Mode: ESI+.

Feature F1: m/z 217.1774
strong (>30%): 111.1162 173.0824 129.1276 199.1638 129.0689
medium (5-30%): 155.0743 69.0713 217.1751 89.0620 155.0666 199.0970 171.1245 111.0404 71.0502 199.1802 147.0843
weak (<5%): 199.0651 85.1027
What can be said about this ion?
Ion formula probably C12H25O3+. This ion alone may not settle the call. Retention time: 881 s.

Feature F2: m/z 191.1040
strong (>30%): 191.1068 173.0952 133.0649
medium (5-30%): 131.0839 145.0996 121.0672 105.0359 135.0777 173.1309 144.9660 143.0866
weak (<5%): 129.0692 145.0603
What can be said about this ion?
Mass differences fit H2O to 173.0952, CH2O2 to 145.0996, C2H4O2 to 131.0839. Tentative formulas, best first: C12H15O2+ (38% of fragment height). Assuming C12H15O2+: assigned ions: 173.0952 C12H13O+, 133.0649 C9H9O+, 129.0692 C10H9+. Retention time: 884 s.

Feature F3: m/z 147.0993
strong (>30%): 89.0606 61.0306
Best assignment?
Ion C7H15O3+, likely [M+H]+ of C7H14O3; structure open. Retention time: 885 s.
Peak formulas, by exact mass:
- 89.0606 = C4H9O2+ loss of C3H6O
Structure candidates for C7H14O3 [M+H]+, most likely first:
- 2-ethoxy-2,4-dimethyl-1,3-dioxolane, CCOC1(C)OCC(C)O1: 0.07
- 2-(ethoxymethyl)-4-methyl-1,3-dioxolane, CCOCC1OCC(C)O1: 0.07
- 4-ethoxy-2,2-dimethyl-1,3-dioxolane, CCOC1COC(C)(C)O1: 0.05
- something else: 0.81

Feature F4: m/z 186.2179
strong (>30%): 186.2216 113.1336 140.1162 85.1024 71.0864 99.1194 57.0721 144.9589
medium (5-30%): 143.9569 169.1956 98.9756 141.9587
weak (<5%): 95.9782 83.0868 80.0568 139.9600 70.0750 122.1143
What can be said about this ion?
Not annotated. Retention time: 886 s.

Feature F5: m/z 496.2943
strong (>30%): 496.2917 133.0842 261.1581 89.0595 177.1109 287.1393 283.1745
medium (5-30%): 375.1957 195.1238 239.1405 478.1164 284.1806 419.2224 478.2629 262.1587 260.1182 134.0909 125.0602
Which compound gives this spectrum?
Small ions: 125.0602 C7H9O2+, 89.0595 C4H9O2+. Retention time: 889 s.

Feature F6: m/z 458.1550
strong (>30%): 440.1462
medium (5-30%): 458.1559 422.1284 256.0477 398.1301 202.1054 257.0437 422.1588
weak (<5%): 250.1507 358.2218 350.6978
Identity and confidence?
Mass differences fit H2O to 440.1462. Retention time: 892 s.

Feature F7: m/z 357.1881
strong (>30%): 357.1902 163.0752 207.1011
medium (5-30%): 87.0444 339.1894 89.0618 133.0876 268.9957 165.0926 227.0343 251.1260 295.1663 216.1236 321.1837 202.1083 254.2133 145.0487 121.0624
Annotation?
Ion formula probably C18H29O7+. Retention time: 894 s.
Peak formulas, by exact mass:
- 357.1902 = C18H29O7+ (precursor)
- 251.1260 = C14H19O4+
- 207.1011 = C12H15O3+
- 163.0752 = C10H11O2+
- 145.0487 = C6H9O4+
- 87.0444 = C4H7O2+

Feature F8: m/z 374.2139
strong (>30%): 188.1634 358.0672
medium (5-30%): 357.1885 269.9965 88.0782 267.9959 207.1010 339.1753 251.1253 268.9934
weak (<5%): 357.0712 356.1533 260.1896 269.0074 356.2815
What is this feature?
Ion formula probably C18H32NO7+. This ion alone may not settle the call. Retention time: 896 s.
Peak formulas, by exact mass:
- 357.1885 = C18H29O7+ loss of NH3
- 188.1634 = C10H22NO2+

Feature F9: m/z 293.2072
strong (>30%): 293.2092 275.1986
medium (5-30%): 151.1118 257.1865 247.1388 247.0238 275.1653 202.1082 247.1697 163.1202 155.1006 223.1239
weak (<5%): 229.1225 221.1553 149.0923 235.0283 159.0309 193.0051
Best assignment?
Ion formula probably C18H29O3+. This scan alone may not settle the call. Retention time: 897 s.
Peak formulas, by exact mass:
- 293.2092 = C18H29O3+ (precursor)
- 275.1986 = C18H27O2+ loss of H2O
- 247.1697 = C16H23O2+ loss of C2H6O
- 151.1118 = C10H15O+

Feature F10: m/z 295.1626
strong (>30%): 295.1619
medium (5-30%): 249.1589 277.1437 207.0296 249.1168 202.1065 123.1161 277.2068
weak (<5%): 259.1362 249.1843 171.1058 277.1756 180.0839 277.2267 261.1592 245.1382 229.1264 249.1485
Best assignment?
Mass differences fit CH2O2 to 249.1589. Small ions: 123.1161 C9H15+. Retention time: 897 s.

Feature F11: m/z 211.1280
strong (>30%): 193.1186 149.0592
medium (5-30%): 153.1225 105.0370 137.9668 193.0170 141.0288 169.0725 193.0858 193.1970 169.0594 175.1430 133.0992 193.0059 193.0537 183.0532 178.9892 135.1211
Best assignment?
Mass differences fit H2O to 193.1186. Retention time: 902 s.

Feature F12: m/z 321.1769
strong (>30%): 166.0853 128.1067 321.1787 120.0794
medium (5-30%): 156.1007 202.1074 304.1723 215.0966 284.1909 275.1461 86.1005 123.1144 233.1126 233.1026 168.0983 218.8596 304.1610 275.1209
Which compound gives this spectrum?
Ion formula probably C17H25N2O4+. Retention time: 903 s.
Peak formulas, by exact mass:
- 321.1787 = C17H25N2O4+ (precursor)
- 202.1074 = C9H16NO4+
- 166.0853 = C9H12NO2+
- 156.1007 = C8H14NO2+
- 128.1067 = C7H14NO+
Structure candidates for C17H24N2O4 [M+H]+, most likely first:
- CC(=O)NC(CC(C)C)C(=O)NC(Cc1ccccc1)C(=O)O: 0.21
- something else: 0.79

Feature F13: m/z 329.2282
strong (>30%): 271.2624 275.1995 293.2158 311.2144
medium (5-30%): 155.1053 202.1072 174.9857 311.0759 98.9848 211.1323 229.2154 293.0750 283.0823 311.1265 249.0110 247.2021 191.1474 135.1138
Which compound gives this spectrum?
Mass differences fit 3 H2O to 275.1995. Retention time: 904 s.

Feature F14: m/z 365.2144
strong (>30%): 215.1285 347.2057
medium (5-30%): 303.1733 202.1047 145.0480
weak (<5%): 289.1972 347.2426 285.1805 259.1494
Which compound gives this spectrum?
Mass differences fit H2O to 347.2057. Tentative formulas, best first: C18H29N4O4+ (70% of fragment height). Retention time: 908 s.

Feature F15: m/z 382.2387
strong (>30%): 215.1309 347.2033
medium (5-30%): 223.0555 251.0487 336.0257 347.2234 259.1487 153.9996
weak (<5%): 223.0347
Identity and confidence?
Ion formula probably C17H36NO8+. This scan alone may not settle the call. Much of the strong signal is not assigned to this ion. Retention time: 908 s.

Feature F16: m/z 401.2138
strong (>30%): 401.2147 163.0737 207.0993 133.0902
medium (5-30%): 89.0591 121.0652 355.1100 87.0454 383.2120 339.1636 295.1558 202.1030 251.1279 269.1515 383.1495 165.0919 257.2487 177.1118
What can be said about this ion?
Small ions: 165.0919 C10H13O2+, 121.0652 C8H9O+, 89.0591 C4H9O2+. Retention time: 908 s.

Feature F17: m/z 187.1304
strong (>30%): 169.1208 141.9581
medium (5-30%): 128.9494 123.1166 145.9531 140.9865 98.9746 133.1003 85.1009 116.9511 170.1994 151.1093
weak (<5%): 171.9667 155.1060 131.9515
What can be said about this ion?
Ion C10H19O3+, likely [M+H]+ of C10H18O3; structure open. Retention time: 909 s.

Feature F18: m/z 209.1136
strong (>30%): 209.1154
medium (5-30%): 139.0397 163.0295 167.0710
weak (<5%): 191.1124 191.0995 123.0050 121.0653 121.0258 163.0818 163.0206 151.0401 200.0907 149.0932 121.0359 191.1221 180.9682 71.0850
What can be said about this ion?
Composition C10H18NaO3+; not identified further. This ion alone may not settle the call. Retention time: 909 s.

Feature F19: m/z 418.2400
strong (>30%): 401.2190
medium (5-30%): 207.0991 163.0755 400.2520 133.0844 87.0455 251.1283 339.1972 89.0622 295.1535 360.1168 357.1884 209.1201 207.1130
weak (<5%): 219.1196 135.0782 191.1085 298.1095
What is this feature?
Ion formula probably C21H32N5O4+. This scan alone may not settle the call. Retention time: 910 s.
Peak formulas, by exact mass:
- 401.2190 = C21H29N4O4+ loss of NH3
- 251.1283 = C14H19O4+
- 207.1130 = C11H15N2O2+
- 207.0991 = C10H13N3O2+•
- 163.0755 = C10H11O2+

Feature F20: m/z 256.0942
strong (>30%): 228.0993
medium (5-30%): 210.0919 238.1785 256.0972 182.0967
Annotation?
Composition C15H14NO3+; not identified further. This scan alone may not settle the call. Retention time: 911 s.

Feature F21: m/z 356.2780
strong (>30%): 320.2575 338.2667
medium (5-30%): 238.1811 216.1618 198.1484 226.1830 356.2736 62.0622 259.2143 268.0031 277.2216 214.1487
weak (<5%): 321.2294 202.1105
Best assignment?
Ion formula probably C20H38NO4+. This scan alone may not settle the call. Retention time: 911 s.
Peak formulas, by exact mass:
- 338.2667 = C20H36NO3+ loss of H2O
- 320.2575 = C20H34NO2+ loss of 2 H2O
- 238.1811 = C14H24NO2+
- 198.1484 = C11H20NO2+

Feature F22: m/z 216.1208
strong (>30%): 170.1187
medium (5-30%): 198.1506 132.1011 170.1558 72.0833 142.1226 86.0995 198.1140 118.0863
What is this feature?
Mass differences fit C2H2O3 to 142.1226. Small ions: 118.0863 C5H12NO2+. Retention time: 912 s.

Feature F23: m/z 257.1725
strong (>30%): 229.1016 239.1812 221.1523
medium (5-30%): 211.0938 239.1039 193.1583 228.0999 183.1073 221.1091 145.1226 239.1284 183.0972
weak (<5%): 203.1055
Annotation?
Composition C14H25O4+; not identified further. This scan alone may not settle the call. Much of the strong signal is not assigned to this ion. Retention time: 912 s.

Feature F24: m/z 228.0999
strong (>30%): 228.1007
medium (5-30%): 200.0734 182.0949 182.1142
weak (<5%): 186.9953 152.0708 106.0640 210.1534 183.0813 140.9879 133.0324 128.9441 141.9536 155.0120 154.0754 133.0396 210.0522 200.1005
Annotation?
Ion C14H14NO2+, likely [M+H]+ of C14H13NO2; structure open. Retention time: 914 s.

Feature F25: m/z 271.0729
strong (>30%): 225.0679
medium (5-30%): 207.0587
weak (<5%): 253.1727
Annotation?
Mass differences fit CH2O2 to 225.0679. Tentative formulas, best first: C11H15N2O4S+ (50% of fragment height). If right, neutral C11H14N2O4S, [M+H]+. Assuming C11H15N2O4S+: fragments: 225.0679 C10H13N2O2S+, 207.0587 C10H11N2OS+. Retention time: 915 s.

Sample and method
Source: Aspergillus sydowii
MS platform: TripleTOF 5600
Study design: Aspergillus sydowii was grown at optimal (1 M) and saturated (5.13 M) NaCl to study the metabolome under hypersaline stress. Culture supernatants were compared with their matching salt media controls without the fungus.
Sample: time: 4 days; treatment: 5.13 M NaCl; method: TripleTOF 5600+ positive, Phenyl-Hexyl nanoLC; material: culture supernatant; strain: EXF-12860
Data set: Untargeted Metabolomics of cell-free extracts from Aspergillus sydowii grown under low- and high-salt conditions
Keywords: untargeted metabolomics, exometabolome, aspergillus
Accession: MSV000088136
